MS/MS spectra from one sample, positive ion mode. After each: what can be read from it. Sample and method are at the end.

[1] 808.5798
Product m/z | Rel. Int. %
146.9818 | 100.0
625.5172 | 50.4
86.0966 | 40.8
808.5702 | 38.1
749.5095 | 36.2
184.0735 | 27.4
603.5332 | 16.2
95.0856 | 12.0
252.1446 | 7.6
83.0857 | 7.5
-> C44H84NNaO8P+; most likely C44H84NO8P as [M+Na]+. No structure assigned. RT = 9.2 min.
Peaks: 83.0857 = C6H11+; 86.0966 = C5H12N+; 95.0856 = C7H11+; 146.9818 = C2H5NaO4P+; 749.5095 = C41H75NaO8P+ (loss of C3H9N)

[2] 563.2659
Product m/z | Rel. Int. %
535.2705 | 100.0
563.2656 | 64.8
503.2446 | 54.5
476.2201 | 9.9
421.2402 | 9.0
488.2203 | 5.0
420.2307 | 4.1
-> Ion formula probably C34H35N4O4+. Class: Tetrapyrroles and derivatives. RT = 9.0 min.
Peaks: 421.2402 = C28H29N4+; 503.2446 = C32H31N4O2+ (loss of C2H4O2); 535.2705 = C33H35N4O3+ (loss of CO); 563.2656 = C34H35N4O4+ (precursor)
Possible structures for C34H34N4O4 [M+H]+ (probability): C=CC1=C(C)c2cc3[nH]c(cc4nc(cc5[nH]c(cc1n2)c(C)c5CCC(=O)O)C(CCOC=O)=C4C)c(C)c3C=C (17%); something else (83%)

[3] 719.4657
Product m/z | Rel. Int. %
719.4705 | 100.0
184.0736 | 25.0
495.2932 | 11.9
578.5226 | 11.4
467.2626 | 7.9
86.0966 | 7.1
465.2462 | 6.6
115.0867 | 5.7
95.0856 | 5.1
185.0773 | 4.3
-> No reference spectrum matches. No formula scored well. Fragments with one fitting formula: 115.0867 C5H11N2O+, 95.0856 C7H11+, 86.0966 C5H12N+. RT = 9.2 min

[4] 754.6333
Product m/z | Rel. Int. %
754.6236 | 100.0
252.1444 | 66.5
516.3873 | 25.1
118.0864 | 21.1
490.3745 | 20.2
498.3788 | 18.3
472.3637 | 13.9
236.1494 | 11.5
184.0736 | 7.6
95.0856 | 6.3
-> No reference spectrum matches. No formula scored well. Fragments with one fitting formula: 118.0864 C5H12NO2+, 95.0856 C7H11+. RT = 8.8 min

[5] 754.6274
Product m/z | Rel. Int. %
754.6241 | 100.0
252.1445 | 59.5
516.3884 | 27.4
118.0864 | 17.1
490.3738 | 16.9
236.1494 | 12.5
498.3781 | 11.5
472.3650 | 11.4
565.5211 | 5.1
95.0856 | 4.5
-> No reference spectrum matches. No formula scored well. Fragments with one fitting formula: 118.0864 C5H12NO2+, 95.0856 C7H11+. RT = 9.1 min

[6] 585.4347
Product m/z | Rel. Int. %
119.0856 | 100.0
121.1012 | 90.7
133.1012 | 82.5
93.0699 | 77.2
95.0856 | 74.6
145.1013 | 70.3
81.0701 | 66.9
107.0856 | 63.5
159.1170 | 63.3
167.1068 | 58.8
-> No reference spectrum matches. Candidate ion formulas, none certain: C33H61O8+ (100% of fragment height); C37H61O3S+ (100% of fragment height). Fragments with one fitting formula: 159.1170 C12H15+, 145.1013 C11H13+, 133.1012 C10H13+, 121.1012 C9H13+, 119.0856 C9H11+, 107.0856 C8H11+, 95.0856 C7H11+, 93.0699 C7H9+, 81.0701 C6H9+. RT = 9.1 min

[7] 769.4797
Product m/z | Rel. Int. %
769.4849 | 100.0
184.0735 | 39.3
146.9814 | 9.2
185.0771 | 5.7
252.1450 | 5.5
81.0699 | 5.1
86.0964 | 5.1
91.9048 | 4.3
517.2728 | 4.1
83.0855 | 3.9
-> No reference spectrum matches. No formula scored well. Fragments with one fitting formula: 86.0964 C5H12N+, 83.0855 C6H11+, 81.0699 C6H9+. RT = 9.2 min

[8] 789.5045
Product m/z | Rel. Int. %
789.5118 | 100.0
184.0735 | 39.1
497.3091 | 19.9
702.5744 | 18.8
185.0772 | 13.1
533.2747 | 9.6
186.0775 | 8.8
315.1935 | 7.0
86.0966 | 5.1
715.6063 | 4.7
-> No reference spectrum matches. No formula scored well. Fragments with one fitting formula: 86.0966 C5H12N+. RT = 9.2 min

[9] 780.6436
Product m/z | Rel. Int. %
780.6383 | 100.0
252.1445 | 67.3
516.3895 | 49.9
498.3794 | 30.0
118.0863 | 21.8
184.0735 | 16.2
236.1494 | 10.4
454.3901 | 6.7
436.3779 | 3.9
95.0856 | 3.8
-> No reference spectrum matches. No formula scored well. Fragments with one fitting formula: 118.0863 C5H12NO2+, 95.0856 C7H11+. RT = 9.2 min

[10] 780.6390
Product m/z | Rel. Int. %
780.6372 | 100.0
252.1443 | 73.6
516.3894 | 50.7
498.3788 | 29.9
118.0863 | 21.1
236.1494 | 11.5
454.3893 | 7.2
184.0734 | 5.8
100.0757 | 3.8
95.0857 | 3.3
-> Ion formula probably C46H86NO8+. RT = 9.4 min.
Peaks: 95.0857 = C7H11+; 100.0757 = C5H10NO+; 118.0863 = C5H12NO2+; 236.1494 = C10H22NO5+; 252.1443 = C10H22NO6+; 454.3893 = C27H52NO4+; 498.3788 = C28H52NO6+; 516.3894 = C28H54NO7+; 780.6372 = C46H86NO8+ (precursor)

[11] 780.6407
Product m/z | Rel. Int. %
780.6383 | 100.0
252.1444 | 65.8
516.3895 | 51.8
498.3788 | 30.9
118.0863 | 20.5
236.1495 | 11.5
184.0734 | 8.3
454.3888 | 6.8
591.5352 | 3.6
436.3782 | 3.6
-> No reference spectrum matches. No formula scored well. Fragments with one fitting formula: 118.0863 C5H12NO2+. RT = 9.2 min

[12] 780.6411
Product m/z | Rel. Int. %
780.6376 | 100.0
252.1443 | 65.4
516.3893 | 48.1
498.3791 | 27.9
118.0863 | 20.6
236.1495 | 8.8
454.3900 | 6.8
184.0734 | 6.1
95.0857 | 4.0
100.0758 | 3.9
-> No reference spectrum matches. No formula scored well. Fragments with one fitting formula: 118.0863 C5H12NO2+, 100.0758 C5H10NO+, 95.0857 C7H11+. RT = 8.8 min

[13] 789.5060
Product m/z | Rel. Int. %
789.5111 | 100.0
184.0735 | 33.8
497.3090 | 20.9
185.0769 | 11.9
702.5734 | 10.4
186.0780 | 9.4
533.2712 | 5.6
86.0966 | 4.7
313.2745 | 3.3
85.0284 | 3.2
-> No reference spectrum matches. No formula scored well. Fragments with one fitting formula: 86.0966 C5H12N+, 85.0284 C4H5O2+. RT = 8.8 min

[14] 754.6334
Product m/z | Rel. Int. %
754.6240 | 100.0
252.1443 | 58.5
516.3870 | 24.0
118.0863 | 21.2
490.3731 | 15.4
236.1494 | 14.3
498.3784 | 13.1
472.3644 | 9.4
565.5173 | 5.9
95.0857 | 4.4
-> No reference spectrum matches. No formula scored well. Fragments with one fitting formula: 118.0863 C5H12NO2+, 95.0857 C7H11+. RT = 9.3 min

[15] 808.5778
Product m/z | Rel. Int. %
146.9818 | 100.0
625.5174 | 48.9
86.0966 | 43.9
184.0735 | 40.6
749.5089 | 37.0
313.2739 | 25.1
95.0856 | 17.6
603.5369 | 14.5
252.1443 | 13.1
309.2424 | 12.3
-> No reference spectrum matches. No formula scored well. Fragments with one fitting formula: 95.0856 C7H11+, 86.0966 C5H12N+. RT = 9.4 min

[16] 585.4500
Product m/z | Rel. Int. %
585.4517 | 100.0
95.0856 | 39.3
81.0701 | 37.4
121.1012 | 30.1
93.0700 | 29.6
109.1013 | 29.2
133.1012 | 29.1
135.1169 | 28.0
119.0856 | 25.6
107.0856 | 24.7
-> Ion formula probably C37H61O5+. RT = 9.1 min.
Peaks: 81.0701 = C6H9+; 93.0700 = C7H9+; 95.0856 = C7H11+; 107.0856 = C8H11+; 109.1013 = C8H13+; 119.0856 = C9H11+; 121.1012 = C9H13+; 133.1012 = C10H13+; 135.1169 = C10H15+; 585.4517 = C37H61O5+ (precursor)

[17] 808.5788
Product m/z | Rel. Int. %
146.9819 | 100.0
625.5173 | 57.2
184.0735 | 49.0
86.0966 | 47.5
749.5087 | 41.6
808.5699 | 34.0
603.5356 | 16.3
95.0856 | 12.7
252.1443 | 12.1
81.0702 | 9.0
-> C44H84NNaO8P+; most likely C44H84NO8P as [M+Na]+. No structure assigned. Class: Glycerophospholipids. RT = 9.0 min.
Peaks: 81.0702 = C6H9+; 86.0966 = C5H12N+; 95.0856 = C7H11+; 146.9819 = C2H5NaO4P+; 603.5356 = C39H71O4+; 749.5087 = C41H75NaO8P+ (loss of C3H9N)

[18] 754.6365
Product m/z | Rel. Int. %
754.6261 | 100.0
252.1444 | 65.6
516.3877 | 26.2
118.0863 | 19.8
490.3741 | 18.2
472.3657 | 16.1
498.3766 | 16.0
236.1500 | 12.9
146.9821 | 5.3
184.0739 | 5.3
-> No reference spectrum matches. No formula scored well. Fragments with one fitting formula: 118.0863 C5H12NO2+. RT = 8.9 min

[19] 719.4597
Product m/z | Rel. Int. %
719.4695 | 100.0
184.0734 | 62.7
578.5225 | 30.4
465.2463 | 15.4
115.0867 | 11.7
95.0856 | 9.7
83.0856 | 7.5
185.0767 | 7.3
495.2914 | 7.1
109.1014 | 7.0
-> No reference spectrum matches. No formula scored well. Fragments with one fitting formula: 115.0867 C5H11N2O+, 109.1014 C8H13+, 95.0856 C7H11+, 83.0856 C6H11+. RT = 9.3 min

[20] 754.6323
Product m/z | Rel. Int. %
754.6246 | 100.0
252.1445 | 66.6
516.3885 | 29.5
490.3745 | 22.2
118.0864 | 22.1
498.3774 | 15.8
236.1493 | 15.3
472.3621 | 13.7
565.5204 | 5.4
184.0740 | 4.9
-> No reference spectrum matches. Candidate ion formulas, none certain: C43H84N3O7+ (84% of fragment height). Fragments with one fitting formula: 118.0864 C5H12NO2+. RT = 8.9 min

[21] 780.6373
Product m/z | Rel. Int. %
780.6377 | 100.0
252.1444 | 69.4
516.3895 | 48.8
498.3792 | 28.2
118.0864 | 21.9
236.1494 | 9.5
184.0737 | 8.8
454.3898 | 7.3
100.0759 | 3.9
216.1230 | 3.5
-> Ion formula probably C46H86NO8+. RT = 9.1 min.
Peaks: 100.0759 = C5H10NO+; 118.0864 = C5H12NO2+; 184.0737 = C9H12O4+•; 216.1230 = C10H18NO4+; 236.1494 = C10H22NO5+; 252.1444 = C10H22NO6+; 454.3898 = C27H52NO4+; 498.3792 = C28H52NO6+; 516.3895 = C28H54NO7+; 780.6377 = C46H86NO8+ (precursor)

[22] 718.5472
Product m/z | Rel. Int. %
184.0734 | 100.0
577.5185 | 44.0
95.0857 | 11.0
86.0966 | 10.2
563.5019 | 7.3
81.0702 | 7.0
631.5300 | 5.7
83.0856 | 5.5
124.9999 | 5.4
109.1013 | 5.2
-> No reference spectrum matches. No formula scored well. Fragments with one fitting formula: 109.1013 C8H13+, 95.0857 C7H11+, 86.0966 C5H12N+, 83.0856 C6H11+, 81.0702 C6H9+. RT = 8.9 min

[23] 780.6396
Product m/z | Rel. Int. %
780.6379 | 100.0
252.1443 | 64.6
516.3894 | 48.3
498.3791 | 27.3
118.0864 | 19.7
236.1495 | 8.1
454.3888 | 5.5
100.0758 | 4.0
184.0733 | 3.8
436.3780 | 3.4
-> Ion formula probably C46H86NO8+. RT = 9.0 min.
Peaks: 100.0758 = C5H10NO+; 118.0864 = C5H12NO2+; 236.1495 = C10H22NO5+; 252.1443 = C10H22NO6+; 436.3780 = C27H50NO3+; 454.3888 = C27H52NO4+; 498.3791 = C28H52NO6+; 516.3894 = C28H54NO7+; 780.6379 = C46H86NO8+ (precursor)

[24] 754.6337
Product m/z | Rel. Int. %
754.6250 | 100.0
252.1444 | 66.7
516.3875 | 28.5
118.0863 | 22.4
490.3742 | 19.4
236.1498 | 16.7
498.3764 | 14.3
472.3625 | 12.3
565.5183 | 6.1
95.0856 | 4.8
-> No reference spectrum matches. No formula scored well. Fragments with one fitting formula: 118.0863 C5H12NO2+, 95.0856 C7H11+. RT = 9.2 min

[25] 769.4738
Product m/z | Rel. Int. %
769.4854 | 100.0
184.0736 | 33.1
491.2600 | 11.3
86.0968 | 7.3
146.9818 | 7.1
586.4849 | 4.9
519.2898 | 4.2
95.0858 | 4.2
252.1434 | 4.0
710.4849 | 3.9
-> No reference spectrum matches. No formula scored well. Fragments with one fitting formula: 95.0858 C7H11+, 86.0968 C5H12N+. RT = 9.2 min

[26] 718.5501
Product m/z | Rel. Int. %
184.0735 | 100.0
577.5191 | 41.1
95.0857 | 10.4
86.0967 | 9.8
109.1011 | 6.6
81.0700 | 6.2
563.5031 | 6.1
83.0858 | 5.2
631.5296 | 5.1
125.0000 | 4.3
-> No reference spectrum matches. No formula scored well. Fragments with one fitting formula: 109.1011 C8H13+, 95.0857 C7H11+, 86.0967 C5H12N+, 83.0858 C6H11+, 81.0700 C6H9+. RT = 8.8 min

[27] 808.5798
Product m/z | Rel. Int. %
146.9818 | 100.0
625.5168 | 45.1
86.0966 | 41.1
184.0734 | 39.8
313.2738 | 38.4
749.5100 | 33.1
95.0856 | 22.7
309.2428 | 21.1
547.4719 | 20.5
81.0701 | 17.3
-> Ion formula probably C44H84NNaO8P+. Class: Glycerophospholipids. RT = 9.3 min.
Peaks: 81.0701 = C6H9+; 86.0966 = C5H12N+; 95.0856 = C7H11+; 146.9818 = C2H5NaO4P+; 309.2428 = C19H33O3+; 313.2738 = C19H37O3+; 749.5100 = C41H75NaO8P+ (loss of C3H9N)

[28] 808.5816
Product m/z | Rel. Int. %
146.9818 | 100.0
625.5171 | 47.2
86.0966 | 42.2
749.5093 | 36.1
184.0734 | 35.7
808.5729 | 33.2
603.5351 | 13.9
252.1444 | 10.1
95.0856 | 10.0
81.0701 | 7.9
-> C44H84NNaO8P+; most likely C44H84NO8P as [M+Na]+. No structure assigned. RT = 9.0 min.
Peaks: 81.0701 = C6H9+; 86.0966 = C5H12N+; 95.0856 = C7H11+; 146.9818 = C2H5NaO4P+; 749.5093 = C41H75NaO8P+ (loss of C3H9N)

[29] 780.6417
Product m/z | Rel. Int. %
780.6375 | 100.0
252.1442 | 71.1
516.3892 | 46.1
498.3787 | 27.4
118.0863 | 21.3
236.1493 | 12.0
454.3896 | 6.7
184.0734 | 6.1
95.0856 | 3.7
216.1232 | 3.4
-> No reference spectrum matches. No formula scored well. Fragments with one fitting formula: 118.0863 C5H12NO2+, 95.0856 C7H11+. RT = 9.3 min

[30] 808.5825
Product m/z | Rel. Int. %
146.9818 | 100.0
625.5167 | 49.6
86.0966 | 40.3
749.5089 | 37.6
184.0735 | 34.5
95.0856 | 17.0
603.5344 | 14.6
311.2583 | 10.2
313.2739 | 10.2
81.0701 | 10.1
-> Ion formula probably C44H84NNaO8P+. RT = 9.2 min.
Peaks: 81.0701 = C6H9+; 86.0966 = C5H12N+; 95.0856 = C7H11+; 146.9818 = C2H5NaO4P+; 311.2583 = C19H35O3+; 313.2739 = C19H37O3+; 749.5089 = C41H75NaO8P+ (loss of C3H9N)

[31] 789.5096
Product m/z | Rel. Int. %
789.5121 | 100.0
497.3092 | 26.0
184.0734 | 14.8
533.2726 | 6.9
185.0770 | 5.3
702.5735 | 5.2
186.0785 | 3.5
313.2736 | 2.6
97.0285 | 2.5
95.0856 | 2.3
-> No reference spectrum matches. No formula scored well. Fragments with one fitting formula: 97.0285 C5H5O2+, 95.0856 C7H11+. RT = 8.8 min

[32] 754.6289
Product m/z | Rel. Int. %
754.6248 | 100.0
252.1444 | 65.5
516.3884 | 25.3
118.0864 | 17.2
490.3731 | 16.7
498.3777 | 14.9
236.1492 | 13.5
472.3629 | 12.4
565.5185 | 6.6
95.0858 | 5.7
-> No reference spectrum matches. No formula scored well. Fragments with one fitting formula: 118.0864 C5H12NO2+, 95.0858 C7H11+. RT = 9.2 min

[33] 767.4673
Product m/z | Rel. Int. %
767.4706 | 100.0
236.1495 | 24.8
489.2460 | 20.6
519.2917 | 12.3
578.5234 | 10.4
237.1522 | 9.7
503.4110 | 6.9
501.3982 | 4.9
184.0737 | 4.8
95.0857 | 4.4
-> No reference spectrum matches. No formula scored well. Fragments with one fitting formula: 95.0857 C7H11+. RT = 8.8 min

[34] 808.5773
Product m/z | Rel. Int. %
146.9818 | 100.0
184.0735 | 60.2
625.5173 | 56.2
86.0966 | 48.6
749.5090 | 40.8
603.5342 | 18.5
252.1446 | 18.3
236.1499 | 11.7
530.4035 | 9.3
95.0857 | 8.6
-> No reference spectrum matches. No formula scored well. Fragments with one fitting formula: 95.0857 C7H11+, 86.0966 C5H12N+. RT = 9.1 min

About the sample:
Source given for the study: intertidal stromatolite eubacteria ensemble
Instrument: Q Exactive
Preparation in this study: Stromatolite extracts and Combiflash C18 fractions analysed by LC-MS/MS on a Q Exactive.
Study design: Stromatolite samples from an intertidal pool were profiled by LC-MS/MS for natural products. Four subsamples (flags) were extracted, and one bulk extract was separated into C18 flash chromatography fractions.
Setting: intertidal pool
Flag: 1
Material: stromatolite
Data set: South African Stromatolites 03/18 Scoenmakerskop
